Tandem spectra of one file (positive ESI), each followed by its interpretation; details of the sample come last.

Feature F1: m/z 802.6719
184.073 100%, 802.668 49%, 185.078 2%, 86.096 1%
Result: Likely the lipid PC O-38:1 (C46H92NO7P, [M+H]+). Confidence 0.89.
Peak formulas, by exact mass: 802.668 C46H93NO7P+ precursor; 184.073 C5H15NO4P+

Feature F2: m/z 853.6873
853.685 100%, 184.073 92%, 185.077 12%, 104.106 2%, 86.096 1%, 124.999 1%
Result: Likely the lipid PC O-42:4 (C50H94NO7P, [M+H]+). What was isolated is the M+1 isotope of that ion. Confidence 0.86.

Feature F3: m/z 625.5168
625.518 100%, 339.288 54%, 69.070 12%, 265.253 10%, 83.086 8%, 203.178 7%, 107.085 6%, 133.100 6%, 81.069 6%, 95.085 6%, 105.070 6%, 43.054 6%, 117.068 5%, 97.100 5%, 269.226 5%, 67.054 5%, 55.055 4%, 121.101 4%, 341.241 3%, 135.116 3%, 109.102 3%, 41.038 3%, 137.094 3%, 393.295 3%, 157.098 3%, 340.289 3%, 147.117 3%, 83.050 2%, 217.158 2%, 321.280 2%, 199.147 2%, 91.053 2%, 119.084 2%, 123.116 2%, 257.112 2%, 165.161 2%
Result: Best ion formula, uncertain: C41H69O4+. Confidence 0.75.
Peak formulas, by exact mass: 625.518 C41H69O4+ precursor; 269.226 C20H29+; 265.253 C18H33O+; 217.158 C15H21O+; 203.178 C15H23+; 147.117 C11H15+; 135.116 C10H15+; 133.100 C10H13+; 123.116 C9H15+; 121.101 C9H13+; 107.085 C8H11+; 105.070 C8H9+; 97.100 C7H13+; 95.085 C7H11+; 83.086 C6H11+; 83.050 C5H7O+; 81.069 C6H9+; 69.070 C5H9+; 67.054 C5H7+; 55.055 C4H7+; 43.054 C3H7+; 41.038 C3H5+

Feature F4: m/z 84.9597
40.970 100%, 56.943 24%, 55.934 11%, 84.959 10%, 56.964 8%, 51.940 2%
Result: Reads as inorganic or metal-containing ion. Confidence 0.80.

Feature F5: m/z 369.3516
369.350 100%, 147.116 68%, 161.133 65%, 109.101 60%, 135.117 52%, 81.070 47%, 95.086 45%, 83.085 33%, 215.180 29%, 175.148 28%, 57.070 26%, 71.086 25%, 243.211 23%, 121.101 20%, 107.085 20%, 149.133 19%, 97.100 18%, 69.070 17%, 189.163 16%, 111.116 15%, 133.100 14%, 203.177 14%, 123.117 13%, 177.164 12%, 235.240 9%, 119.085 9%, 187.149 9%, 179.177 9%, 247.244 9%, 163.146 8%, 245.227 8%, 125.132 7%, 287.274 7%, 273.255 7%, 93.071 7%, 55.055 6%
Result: Tentatively Cholesterol, CC(C)CCCC(C)C1CCC2C3CC=C4CC(O)CCC4(C)C3CCC12C (C27H46O, [M+H-H2O]+). Class: Steroids and steroid derivatives. Confidence 0.58.
Peak formulas, by exact mass: 369.350 C27H45+ precursor; 287.274 C21H35+; 243.211 C18H27+; 215.180 C16H23+; 189.163 C14H21+; 177.164 C13H21+; 175.148 C13H19+; 161.133 C12H17+; 149.133 C11H17+; 147.116 C11H15+; 135.117 C10H15+; 133.100 C10H13+; 125.132 C9H17+; 123.117 C9H15+; 121.101 C9H13+; 119.085 C9H11+; 109.101 C8H13+; 107.085 C8H11+; 97.100 C7H13+; 95.086 C7H11+; 83.085 C6H11+; 81.070 C6H9+; 71.086 C5H11+; 69.070 C5H9+; 57.070 C4H9+; 55.055 C4H7+
Candidates for C27H46O [M+H-H2O]+, with the chance of each: Cholesterol, CC(C)CCCC(C)C1CCC2C3CC=C4CC(O)CCC4(C)C3CCC12C, p=58%; other, p=42%

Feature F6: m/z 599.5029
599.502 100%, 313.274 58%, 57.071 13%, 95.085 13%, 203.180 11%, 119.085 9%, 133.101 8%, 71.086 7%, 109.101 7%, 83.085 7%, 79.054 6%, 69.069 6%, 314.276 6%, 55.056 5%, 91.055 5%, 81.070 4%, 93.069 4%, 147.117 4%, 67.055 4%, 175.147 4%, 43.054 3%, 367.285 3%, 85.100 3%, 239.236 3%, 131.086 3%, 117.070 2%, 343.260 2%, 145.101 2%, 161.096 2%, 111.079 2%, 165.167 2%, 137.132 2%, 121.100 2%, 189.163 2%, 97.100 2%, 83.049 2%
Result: Best ion formula, uncertain: C39H67O4+. Class: Glycerolipids. Confidence 0.76.
Peak formulas, by exact mass: 599.502 C39H67O4+ precursor; 313.274 C19H37O3+; 239.236 C16H31O+; 203.180 C15H23+; 147.117 C11H15+; 133.101 C10H13+; 131.086 C10H11+; 119.085 C9H11+; 117.070 C9H9+; 109.101 C8H13+; 95.085 C7H11+; 93.069 C7H9+; 91.055 C7H7+; 83.085 C6H11+; 81.070 C6H9+; 79.054 C6H7+; 71.086 C5H11+; 69.069 C5H9+; 67.055 C5H7+; 57.071 C4H9+; 43.054 C3H7+

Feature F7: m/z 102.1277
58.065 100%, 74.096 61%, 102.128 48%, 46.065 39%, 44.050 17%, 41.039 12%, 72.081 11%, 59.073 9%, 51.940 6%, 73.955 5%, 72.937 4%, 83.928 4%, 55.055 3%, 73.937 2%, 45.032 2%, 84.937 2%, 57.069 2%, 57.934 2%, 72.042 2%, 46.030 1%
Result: Likely Triethylamine, CCN(CC)CC (C6H15N, [M+H]+). Confidence 0.80.
Peak formulas, by exact mass: 102.128 C6H16N+ precursor; 74.096 C4H12N+; 72.081 C4H10N+; 58.065 C3H8N+; 46.065 C2H8N+; 44.050 C2H6N+; 41.039 C3H5+
Candidates for C6H15N [M+H]+, with the chance of each: Triethylamine, CCN(CC)CC, p=80%; other, p=20%

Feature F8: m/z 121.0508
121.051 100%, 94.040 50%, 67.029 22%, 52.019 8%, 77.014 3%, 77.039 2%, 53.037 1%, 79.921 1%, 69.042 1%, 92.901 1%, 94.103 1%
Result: Likely Purine, c1ncc2nc[nH]c2n1 (C5H4N4, [M+H]+). Confidence 0.86.
Peak formulas, by exact mass: 121.051 C5H5N4+ precursor; 94.040 C4H4N3+; 67.029 C3H3N2+; 52.019 C3H2N+
Candidates for C5H4N4 [M+H]+, with the chance of each: Purine, c1ncc2nc[nH]c2n1, p=86%; other, p=14%

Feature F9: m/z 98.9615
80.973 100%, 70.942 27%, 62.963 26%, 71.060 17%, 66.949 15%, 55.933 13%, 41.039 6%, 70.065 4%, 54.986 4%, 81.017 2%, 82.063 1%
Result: Reads as inorganic or metal-containing ion. Confidence 0.80.

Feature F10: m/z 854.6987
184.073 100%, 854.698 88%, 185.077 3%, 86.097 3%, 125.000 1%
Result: Ion C50H97NO7P+, likely [M+H]+ of C50H96NO7P; structure open. Class: Glycerophospholipids. Confidence 0.85.
Peak formulas, by exact mass: 854.698 C50H97NO7P+ precursor; 184.073 C5H15NO4P+

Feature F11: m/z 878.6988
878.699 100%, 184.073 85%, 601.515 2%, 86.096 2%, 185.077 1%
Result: Ion C52H97NO7P+, likely [M+H]+ of C52H96NO7P; structure open. Class: Glycerophospholipids. Confidence 0.83.
Peak formulas, by exact mass: 878.699 C52H97NO7P+ precursor; 184.073 C5H15NO4P+

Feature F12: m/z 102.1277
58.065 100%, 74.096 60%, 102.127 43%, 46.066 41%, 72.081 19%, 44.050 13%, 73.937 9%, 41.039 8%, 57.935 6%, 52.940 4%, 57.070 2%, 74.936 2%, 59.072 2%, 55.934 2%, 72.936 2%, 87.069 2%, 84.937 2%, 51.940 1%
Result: Likely Triethylamine, CCN(CC)CC (C6H15N, [M+H]+). Class: Organonitrogen compounds. Confidence 0.80.
Peak formulas, by exact mass: 102.127 C6H16N+ precursor; 74.096 C4H12N+; 72.081 C4H10N+; 58.065 C3H8N+; 46.066 C2H8N+; 44.050 C2H6N+; 41.039 C3H5+
Candidates for C6H15N [M+H]+, with the chance of each: Triethylamine, CCN(CC)CC, p=80%; other, p=20%

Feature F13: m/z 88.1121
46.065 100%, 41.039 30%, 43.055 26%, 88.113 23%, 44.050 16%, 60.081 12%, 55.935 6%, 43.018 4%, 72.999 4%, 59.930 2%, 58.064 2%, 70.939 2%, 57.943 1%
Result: Ion C5H14N+, likely [M+H]+ of C5H13N; structure open. Class: Organonitrogen compounds. Confidence 0.89.
Peak formulas, by exact mass: 88.113 C5H14N+ precursor; 60.081 C3H10N+; 46.065 C2H8N+; 44.050 C2H6N+; 43.055 C3H7+; 41.039 C3H5+
Candidates for C5H13N [M+H]+, with the chance of each: N-ethylpropan-1-amine, CCCNCC, p=16%; N,N-dimethylpropan-1-amine, CCCN(C)C, p=8%; N-ethylpropan-2-amine, CCNC(C)C, p=4%; methanidyl-methyl-propan-2-ylazanium, [CH2-][NH+](C)C(C)C, p=3%; other, p=69%

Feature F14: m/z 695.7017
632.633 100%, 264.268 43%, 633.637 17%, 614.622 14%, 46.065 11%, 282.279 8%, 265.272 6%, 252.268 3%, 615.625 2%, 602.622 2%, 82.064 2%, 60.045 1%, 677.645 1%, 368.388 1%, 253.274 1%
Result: Ion C44H91N2O3+, likely [M+NH4]+ of C44H87NO3; structure open. Confidence 0.78.
Peak formulas, by exact mass: 632.633 C42H82NO2+; 614.622 C42H80NO+; 282.279 C18H36NO+; 264.268 C18H34N+; 46.065 C2H8N+

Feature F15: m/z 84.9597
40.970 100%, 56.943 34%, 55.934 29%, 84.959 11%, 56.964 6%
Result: Reads as inorganic or metal-containing ion. Confidence 0.80.

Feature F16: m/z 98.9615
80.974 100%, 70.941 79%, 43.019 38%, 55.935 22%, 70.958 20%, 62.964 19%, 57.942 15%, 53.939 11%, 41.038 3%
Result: Reads as inorganic or metal-containing ion. Confidence 0.80.

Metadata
Source: Homo sapiens
Acquired on: 6545 Q-TOF LC/MS
Dose: 05 uL injection
Dataset: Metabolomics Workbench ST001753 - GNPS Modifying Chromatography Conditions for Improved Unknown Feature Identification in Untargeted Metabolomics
Tags: GNPS
